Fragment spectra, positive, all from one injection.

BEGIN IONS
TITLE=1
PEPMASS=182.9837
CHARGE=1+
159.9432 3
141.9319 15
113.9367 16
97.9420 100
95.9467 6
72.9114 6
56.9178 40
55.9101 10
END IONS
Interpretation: Likely inorganic or metal-containing ion. Estimated probability 0.80. RT = 907 s

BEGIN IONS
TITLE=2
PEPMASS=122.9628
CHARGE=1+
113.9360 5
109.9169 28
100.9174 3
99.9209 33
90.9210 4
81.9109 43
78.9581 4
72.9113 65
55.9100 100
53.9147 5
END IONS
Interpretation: Likely inorganic or metal-containing ion. Estimated probability 0.80. RT = 911 s

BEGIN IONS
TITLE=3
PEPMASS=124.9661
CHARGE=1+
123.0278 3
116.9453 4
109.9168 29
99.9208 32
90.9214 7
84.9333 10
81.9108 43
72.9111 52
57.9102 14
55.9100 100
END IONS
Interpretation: Likely inorganic or metal-containing ion. Estimated probability 0.80. RT = 916 s

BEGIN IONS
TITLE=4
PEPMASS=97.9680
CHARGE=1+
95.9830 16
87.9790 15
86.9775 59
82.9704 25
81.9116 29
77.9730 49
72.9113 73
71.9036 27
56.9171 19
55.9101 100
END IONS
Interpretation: Likely inorganic or metal-containing ion. Estimated probability 0.65. RT = 918 s

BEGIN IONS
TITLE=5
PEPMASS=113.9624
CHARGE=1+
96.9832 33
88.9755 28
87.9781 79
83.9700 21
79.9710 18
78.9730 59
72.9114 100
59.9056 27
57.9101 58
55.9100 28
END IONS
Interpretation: Likely inorganic or metal-containing ion. Estimated probability 0.80. RT = 919 s

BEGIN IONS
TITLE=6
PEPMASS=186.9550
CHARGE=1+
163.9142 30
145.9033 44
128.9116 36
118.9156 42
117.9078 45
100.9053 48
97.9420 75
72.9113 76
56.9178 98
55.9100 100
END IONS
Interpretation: Likely inorganic or metal-containing ion. Estimated probability 0.80. RT = 921 s

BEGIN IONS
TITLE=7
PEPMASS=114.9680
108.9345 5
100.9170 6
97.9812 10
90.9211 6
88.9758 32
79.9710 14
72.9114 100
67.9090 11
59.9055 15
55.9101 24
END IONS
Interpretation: Likely inorganic or metal-containing ion. Estimated probability 0.65. RT = 922 s

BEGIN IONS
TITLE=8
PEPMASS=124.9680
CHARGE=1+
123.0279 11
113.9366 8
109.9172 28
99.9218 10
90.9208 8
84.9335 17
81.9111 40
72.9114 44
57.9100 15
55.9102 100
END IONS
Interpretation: Likely inorganic or metal-containing ion. Estimated probability 0.65. RT = 923 s

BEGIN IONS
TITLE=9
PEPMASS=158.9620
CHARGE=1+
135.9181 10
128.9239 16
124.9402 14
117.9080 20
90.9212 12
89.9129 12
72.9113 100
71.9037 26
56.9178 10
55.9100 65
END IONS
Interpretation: Likely inorganic or metal-containing ion. Estimated probability 0.80. RT = 924 s

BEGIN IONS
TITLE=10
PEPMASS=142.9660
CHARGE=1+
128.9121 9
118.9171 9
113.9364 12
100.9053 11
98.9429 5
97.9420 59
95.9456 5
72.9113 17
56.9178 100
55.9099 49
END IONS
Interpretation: Likely inorganic or metal-containing ion. Estimated probability 0.65. RT = 926 s

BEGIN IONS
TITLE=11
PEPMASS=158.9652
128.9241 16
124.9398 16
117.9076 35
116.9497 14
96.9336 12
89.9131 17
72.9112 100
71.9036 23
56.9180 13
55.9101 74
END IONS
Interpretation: Likely inorganic or metal-containing ion. Estimated probability 0.80. RT = 930 s

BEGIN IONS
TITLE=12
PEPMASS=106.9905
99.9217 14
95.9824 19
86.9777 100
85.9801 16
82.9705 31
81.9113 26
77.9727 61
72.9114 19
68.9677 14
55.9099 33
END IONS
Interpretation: Likely inorganic or metal-containing ion. Estimated probability 0.80. RT = 931 s

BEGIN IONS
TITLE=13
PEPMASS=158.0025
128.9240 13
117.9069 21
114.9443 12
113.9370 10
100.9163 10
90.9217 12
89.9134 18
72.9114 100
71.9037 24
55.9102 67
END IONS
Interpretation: Likely inorganic or metal-containing ion. Estimated probability 0.80. RT = 936 s

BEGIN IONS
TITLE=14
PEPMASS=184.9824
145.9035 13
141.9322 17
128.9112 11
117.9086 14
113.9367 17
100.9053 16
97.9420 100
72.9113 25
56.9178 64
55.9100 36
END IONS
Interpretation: Likely inorganic or metal-containing ion. Estimated probability 0.80. RT = 944 s

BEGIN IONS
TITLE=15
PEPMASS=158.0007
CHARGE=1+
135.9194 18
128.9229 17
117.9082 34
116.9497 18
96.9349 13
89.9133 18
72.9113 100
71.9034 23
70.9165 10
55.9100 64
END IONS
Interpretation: Likely inorganic or metal-containing ion. Estimated probability 0.80. RT = 946 s

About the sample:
Organism or sample type: Mus musculus
Acquired on: impact II
Run details: method: reversed-phase C18, positive mode, Impact II QTOF
Study: Analysis of dietary 13C6 isotope tracing through untargeted metabolomics - Reversephasepositive part
Repository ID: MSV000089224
